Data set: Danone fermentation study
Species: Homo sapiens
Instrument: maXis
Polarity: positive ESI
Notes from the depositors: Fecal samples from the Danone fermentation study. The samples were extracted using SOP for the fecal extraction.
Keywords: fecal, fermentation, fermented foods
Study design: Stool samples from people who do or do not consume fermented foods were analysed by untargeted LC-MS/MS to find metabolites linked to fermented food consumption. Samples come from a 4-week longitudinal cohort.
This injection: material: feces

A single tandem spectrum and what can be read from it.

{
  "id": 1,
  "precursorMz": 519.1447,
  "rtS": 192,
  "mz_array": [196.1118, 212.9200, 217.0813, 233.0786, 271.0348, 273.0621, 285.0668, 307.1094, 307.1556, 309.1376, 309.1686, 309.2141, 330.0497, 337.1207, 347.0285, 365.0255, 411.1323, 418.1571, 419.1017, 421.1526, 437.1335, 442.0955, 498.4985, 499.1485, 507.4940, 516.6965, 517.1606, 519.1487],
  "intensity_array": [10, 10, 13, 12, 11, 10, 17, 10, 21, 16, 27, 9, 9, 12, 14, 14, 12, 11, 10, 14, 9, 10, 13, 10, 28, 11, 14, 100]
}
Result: Tentative composition C23H28NaO12+. Another ion of the same compound would help confirm this.
